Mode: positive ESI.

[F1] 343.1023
ion at 181.0490, 100 (C9H9O4+)
ion at 341.1907, 17
ion at 155.0728, 15
ion at 182.0536, 12
ion at 149.0942, 12
ion at 193.0511, 9
ion at 181.0911, 8
ion at 197.1188, 8
ion at 89.0593, 8 (C4H9O2+)
ion at 325.0936, 8
ion at 133.0876, 7
ion at 140.0480, 7
ion at 303.0499, 7
ion at 197.1035, 7
ion at 117.0481, 6
ion at 127.0684, 6
ion at 199.0732, 6
ion at 137.1018, 6
ion at 311.1523, 6
ion at 180.0343, 6
ion at 184.1285, 6
ion at 137.0574, 6
-> Best ion formula, uncertain: C15H19O9+. (p = 0.82). Elutes at 2.3 min.

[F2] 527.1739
ion at 527.1712, 100 (C22H32NaO13+ (precursor))
ion at 283.1512, 83 (C13H24NaO5+)
ion at 271.0287, 40 (C7H11O11+)
ion at 267.1555, 27 (C13H24NaO4+)
ion at 265.1373, 17
ion at 267.1177, 15
ion at 181.0492, 14 (C9H9O4+)
ion at 281.1348, 12 (C13H22NaO5+)
ion at 268.1306, 11 (C14H20O5+•)
ion at 281.1197, 11
ion at 330.0864, 10
ion at 221.0779, 9 (C10H14NaO4+)
ion at 297.1696, 9 (C16H25O5+)
ion at 156.0129, 9
ion at 269.1319, 9 (C21H17+)
ion at 207.1617, 9
ion at 195.0979, 8 (C9H16NaO3+)
ion at 268.1623, 8
ion at 223.1016, 7
ion at 249.1375, 7
ion at 456.2530, 7
ion at 204.0752, 7
-> Best ion formula, uncertain: C22H32NaO13+. This scan alone may not settle the call. (p = 0.81). Elutes at 2.2 min.

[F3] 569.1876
ion at 181.0494, 100 (C9H9O4+)
ion at 343.1017, 21 (C15H19O9+)
ion at 323.1451, 13
ion at 199.0567, 13
ion at 325.0967, 10
ion at 283.1516, 9
ion at 182.0503, 7
ion at 267.1612, 7
ion at 281.1319, 6 (C22H17+)
ion at 140.0467, 5
ion at 311.1925, 4
ion at 325.1302, 4
-> Ion C26H33O14+, likely [M+H]+ of C26H32O14; structure open. (p = 0.78). Elutes at 2.3 min.
Chance of each structure for C26H34O15 [M+H-H2O]+: COc1cc(C(=O)OCC2OC(OC(CO)C(O)c3cc(OC)c(O)c(OC)c3)C(O)C(O)C2O)cc(OC)c1O 13%; something else 87%

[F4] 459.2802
ion at 133.0847, 100 (C6H13O3+)
ion at 459.2789, 76 (C20H43O11+ (precursor))
ion at 89.0594, 65 (C4H9O2+)
ion at 177.1138, 61
ion at 221.1380, 21 (C10H21O5+)
ion at 90.0619, 13
ion at 134.0889, 12
ion at 299.1132, 10
ion at 457.2076, 10
ion at 283.1757, 9
ion at 304.0902, 9
ion at 415.2566, 9
ion at 371.2255, 8 (C16H35O9+ (C4H8O2 lost))
ion at 127.0472, 7
ion at 443.1816, 7
ion at 454.0432, 7
ion at 175.0972, 6
ion at 178.1122, 6
ion at 207.1041, 6
ion at 369.3207, 6
ion at 97.0532, 5
ion at 159.0647, 5 (C7H11O4+)
-> Likely decaethylene glycol, OCCOCCOCCOCCOCCOCCOCCOCCOCCOCCO (C20H42O11, [M+H]+). Likely class: Organooxygen compounds. (p = 0.80). Elutes at 2.5 min.
Chance of each structure for C20H42O11 [M+H]+: decaethylene glycol, OCCOCCOCCOCCOCCOCCOCCOCCOCCOCCO 80%; something else 20%

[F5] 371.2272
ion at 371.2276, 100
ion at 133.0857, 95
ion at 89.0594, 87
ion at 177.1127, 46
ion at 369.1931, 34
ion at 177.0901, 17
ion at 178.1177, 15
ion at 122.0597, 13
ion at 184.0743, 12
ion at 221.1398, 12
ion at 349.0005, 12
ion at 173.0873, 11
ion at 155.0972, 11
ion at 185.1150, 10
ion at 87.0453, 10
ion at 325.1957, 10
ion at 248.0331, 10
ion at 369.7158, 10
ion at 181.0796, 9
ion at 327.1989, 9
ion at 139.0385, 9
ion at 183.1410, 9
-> Best ion formula, uncertain: C16H35O9+. Elutes at 2.2 min.

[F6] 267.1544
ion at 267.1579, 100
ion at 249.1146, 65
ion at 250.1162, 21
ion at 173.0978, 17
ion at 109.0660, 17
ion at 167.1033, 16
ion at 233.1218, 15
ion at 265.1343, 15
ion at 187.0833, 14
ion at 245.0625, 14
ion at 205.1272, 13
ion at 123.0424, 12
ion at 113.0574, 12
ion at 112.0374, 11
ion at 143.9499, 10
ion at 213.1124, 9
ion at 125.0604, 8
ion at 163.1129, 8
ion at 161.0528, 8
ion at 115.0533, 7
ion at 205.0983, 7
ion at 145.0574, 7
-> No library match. No formula scored well. Elutes at 2.3 min.

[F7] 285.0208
ion at 156.0111, 100 (C6H6NO2S+)
ion at 285.0216, 44 (C10H10ClN4O2S+ (precursor))
ion at 283.1510, 33
ion at 108.0438, 10 (C6H6NO+)
ion at 157.0151, 10
ion at 265.1421, 10
-> Likely Sulfachloropyridazine, Nc1ccc(S(=O)(=O)Nc2ccc(Cl)nn2)cc1 (C10H9ClN4O2S, [M+H]+). Likely class: Benzene and substituted derivatives. (p = 0.77). Elutes at 2.4 min.
Chance of each structure for C10H9ClN4O2S [M+H]+: Sulfachloropyridazine, Nc1ccc(S(=O)(=O)Nc2ccc(Cl)nn2)cc1 77%; Sulfaclozine, Nc1ccc(S(=O)(=O)Nc2cncc(Cl)n2)cc1 15%; something else 8%

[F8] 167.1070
ion at 167.1075, 100 (C10H15O2+ (precursor))
ion at 149.0960, 43 (C10H13O+ (H2O lost))
ion at 107.0841, 22
ion at 109.0622, 17
ion at 125.0600, 5 (C7H9O2+ (C3H6 lost))
ion at 110.0656, 5
ion at 121.1012, 4 (C9H13+ (CH2O2 lost))
ion at 123.0863, 4
ion at 121.0657, 4
ion at 151.1110, 4
ion at 126.0595, 4
ion at 164.0434, 4
ion at 81.0673, 4
ion at 109.0986, 4
ion at 97.0279, 3 (C5H5O2+ (C5H10 lost))
ion at 79.0526, 3
ion at 125.0959, 3 (C8H13O+ (C2H2O lost))
ion at 151.1418, 3
ion at 151.0685, 3
ion at 147.0098, 3
ion at 95.0510, 2
ion at 98.9543, 2
-> Ion C10H15O2+, likely [M+H]+ of C10H14O2; structure open. (p = 0.90). Elutes at 2.4 min.
Chance of each structure for C10H14O2 [M+H]+: Camphorquinone, CC12CCC(C(=O)C1=O)C2(C)C 46%; Oxocamphor, CC1(C)C2CCC1(C=O)C(=O)C2 10%; 1-hydroxy-7a-methyl-2,3,6,7-tetrahydro-1H-inden-5-one, CC12CCC(=O)C=C1CCC2O 4%; something else 40%

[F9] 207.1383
ion at 207.1371, 100 (C13H19O2+ (precursor))
ion at 149.0959, 38 (C10H13O+ (C3H6O lost))
ion at 123.0792, 34 (C8H11O+ (C5H8O lost))
ion at 95.0843, 28 (C7H11+)
ion at 189.1304, 13
ion at 113.0596, 12 (C6H9O2+ (C7H10 lost))
ion at 135.1148, 10
ion at 147.1158, 7 (C11H15+ (C2H4O2 lost))
ion at 125.0959, 7 (C8H13O+ (C5H6O lost))
ion at 165.1287, 5
ion at 161.1330, 5
ion at 83.0482, 5 (C5H7O+)
ion at 137.0916, 5
ion at 107.0831, 4
ion at 85.0629, 4
ion at 191.1055, 4 (C12H15O2+ (CH4 lost))
ion at 135.0978, 4
ion at 163.1103, 4 (C11H15O+ (C2H4O lost))
ion at 171.1020, 4
ion at 91.0556, 3
ion at 156.1472, 3
ion at 97.0670, 3
-> The ion is C13H19O2+. This scan alone may not settle the call. (p = 0.98). Elutes at 2.2 min.

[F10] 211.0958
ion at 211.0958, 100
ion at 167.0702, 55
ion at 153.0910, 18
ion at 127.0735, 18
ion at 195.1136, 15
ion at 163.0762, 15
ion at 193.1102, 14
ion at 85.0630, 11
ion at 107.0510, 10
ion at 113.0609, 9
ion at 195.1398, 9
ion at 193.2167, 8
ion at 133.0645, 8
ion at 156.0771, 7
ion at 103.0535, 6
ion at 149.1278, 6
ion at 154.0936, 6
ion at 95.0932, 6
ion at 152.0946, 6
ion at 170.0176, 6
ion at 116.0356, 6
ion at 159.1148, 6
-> Best ion formula, uncertain: C11H15O4+. Elutes at 2.4 min.

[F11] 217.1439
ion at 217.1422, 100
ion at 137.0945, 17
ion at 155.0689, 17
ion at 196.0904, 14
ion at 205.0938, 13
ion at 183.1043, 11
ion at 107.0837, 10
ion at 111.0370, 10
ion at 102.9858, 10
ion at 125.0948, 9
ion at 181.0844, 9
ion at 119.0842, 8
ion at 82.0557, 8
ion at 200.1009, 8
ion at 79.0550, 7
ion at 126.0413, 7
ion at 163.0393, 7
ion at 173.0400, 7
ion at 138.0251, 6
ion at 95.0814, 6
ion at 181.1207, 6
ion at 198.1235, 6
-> Best ion formula, uncertain: C11H21O4+. This scan alone may not settle the call. Elutes at 2.5 min.

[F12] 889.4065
ion at 265.1432, 100 (C15H21O4+)
ion at 445.2068, 24 (C21H33O10+)
ion at 247.1337, 15
ion at 266.1469, 14
ion at 283.1532, 7 (C15H23O5+)
ion at 446.2102, 6
ion at 193.0853, 6 (C11H13O3+)
ion at 217.1219, 4 (C14H17O2+)
-> Best ion formula, uncertain: C42H65O20+. (p = 0.68). Elutes at 2.3 min.

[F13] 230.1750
ion at 184.1695, 100 (C11H22NO+ (CH2O2 lost))
ion at 230.1749, 45 (C12H24NO3+ (precursor))
ion at 185.1727, 30
ion at 166.1569, 21
ion at 169.0847, 9
ion at 211.1371, 9
ion at 99.0430, 8 (C5H7O2+)
ion at 116.0499, 7
ion at 211.0960, 7
ion at 113.0586, 6 (C6H9O2+)
ion at 126.0427, 6
ion at 164.0419, 6
ion at 170.9987, 6
ion at 149.0978, 6
ion at 171.1101, 6
ion at 111.0768, 6
ion at 167.0696, 5
ion at 101.0598, 5 (C5H9O2+)
ion at 159.0034, 5
ion at 98.0980, 5
ion at 129.1131, 5
ion at 140.0308, 5
-> Ion C12H24NO3+, likely [M+H]+ of C12H23NO3; structure open. Likely class: Carboxylic acids and derivatives. (p = 0.79). Elutes at 2.4 min.

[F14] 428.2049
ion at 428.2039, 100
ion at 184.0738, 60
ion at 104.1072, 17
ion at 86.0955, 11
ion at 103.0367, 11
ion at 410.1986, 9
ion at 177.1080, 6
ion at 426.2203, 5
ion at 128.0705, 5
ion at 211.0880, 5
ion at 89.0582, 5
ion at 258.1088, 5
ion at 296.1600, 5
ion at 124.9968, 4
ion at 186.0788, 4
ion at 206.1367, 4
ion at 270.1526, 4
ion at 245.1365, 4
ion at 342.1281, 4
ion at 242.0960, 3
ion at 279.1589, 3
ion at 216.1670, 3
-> Best ion formula, uncertain: C17H35NO9P+. Elutes at 2.4 min.

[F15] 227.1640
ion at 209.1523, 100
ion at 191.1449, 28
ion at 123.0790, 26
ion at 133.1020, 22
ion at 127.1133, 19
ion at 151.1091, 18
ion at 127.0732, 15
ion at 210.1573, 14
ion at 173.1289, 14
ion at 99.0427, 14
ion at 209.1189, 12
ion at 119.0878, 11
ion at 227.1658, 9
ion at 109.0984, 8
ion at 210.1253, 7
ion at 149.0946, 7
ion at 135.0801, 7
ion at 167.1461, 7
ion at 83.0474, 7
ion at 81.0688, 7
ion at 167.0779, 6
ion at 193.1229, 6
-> The ion is C13H23O3+. Elutes at 2.5 min.

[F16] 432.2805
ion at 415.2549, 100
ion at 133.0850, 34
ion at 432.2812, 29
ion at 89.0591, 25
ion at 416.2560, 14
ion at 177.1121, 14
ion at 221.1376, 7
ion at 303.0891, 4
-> The ion is C18H42NO10+. Another ion of the same compound would help confirm this. Elutes at 2.4 min.

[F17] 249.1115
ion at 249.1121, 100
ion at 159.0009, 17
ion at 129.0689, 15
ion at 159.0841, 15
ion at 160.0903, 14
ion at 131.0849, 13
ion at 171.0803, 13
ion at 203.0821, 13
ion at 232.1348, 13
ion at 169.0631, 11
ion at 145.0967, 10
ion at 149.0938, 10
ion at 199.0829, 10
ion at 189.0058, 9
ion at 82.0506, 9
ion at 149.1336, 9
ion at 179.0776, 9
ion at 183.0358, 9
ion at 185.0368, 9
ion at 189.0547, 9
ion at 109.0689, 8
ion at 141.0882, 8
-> The ion is C14H17O4+. This scan alone may not settle the call. Elutes at 2.3 min.

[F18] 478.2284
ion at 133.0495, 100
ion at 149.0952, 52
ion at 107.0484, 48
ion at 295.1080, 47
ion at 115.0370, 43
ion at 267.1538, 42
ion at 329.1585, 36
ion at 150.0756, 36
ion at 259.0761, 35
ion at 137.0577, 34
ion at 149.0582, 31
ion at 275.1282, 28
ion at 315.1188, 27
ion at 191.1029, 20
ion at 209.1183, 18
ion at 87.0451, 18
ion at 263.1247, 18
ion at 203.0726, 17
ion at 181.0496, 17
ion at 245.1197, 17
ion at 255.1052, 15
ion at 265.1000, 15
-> The ion is C21H36NO11+. This scan alone may not settle the call. Elutes at 2.4 min.

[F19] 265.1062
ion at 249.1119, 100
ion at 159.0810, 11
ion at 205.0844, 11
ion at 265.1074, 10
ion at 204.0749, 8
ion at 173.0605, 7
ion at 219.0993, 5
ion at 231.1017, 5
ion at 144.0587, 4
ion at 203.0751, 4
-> Best ion formula, uncertain: C14H17O5+. This scan alone may not settle the call. Elutes at 2.5 min.

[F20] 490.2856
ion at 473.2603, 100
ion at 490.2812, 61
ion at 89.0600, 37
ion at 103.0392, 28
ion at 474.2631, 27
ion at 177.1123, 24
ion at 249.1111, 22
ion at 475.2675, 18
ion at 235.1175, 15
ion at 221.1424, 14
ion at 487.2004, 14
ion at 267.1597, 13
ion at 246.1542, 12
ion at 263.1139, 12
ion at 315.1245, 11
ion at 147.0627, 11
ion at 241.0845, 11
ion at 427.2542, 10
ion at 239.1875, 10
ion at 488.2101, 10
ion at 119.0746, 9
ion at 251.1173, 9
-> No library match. No formula scored well. By mass alone: 103.0392 C4H7O3+, 89.0600 C4H9O2+. Often a marker: 89.0600 (polyethylene glycol unit); isomers are possible. Elutes at 2.5 min.

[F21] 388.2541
ion at 371.2281, 100 (C16H35O9+ (NH3 lost))
ion at 133.0848, 25 (C6H13O3+)
ion at 207.1381, 23 (C13H19O2+)
ion at 388.2550, 23 (C16H38NO9+ (precursor))
ion at 89.0587, 20 (C4H9O2+)
ion at 177.1118, 16 (C8H17O4+)
ion at 372.2322, 14
ion at 209.1540, 10
ion at 208.1417, 8
ion at 149.0970, 5
ion at 221.1410, 4
ion at 327.2017, 4 (C14H31O8+ (C2H7NO lost))
-> Likely Octaethylene glycol, OCCOCCOCCOCCOCCOCCOCCOCCO (C16H34O9, [M+NH4]+). Likely class: Organooxygen compounds. (p = 0.85). Elutes at 2.2 min.
Chance of each structure for C16H34O9 [M+NH4]+: Octaethylene glycol, OCCOCCOCCOCCOCCOCCOCCOCCO 85%; something else 15%

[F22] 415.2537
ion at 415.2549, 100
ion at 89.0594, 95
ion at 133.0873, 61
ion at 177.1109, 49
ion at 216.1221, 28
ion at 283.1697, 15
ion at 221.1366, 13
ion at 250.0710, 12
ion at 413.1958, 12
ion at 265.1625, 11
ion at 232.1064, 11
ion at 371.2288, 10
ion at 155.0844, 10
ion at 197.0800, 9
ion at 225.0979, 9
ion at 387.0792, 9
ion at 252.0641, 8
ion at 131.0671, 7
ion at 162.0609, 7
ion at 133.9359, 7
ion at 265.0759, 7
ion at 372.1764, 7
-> Likely Nonaethylene glycol, OCCOCCOCCOCCOCCOCCOCCOCCOCCO (C18H38O10, [M+H]+). Elutes at 2.4 min.
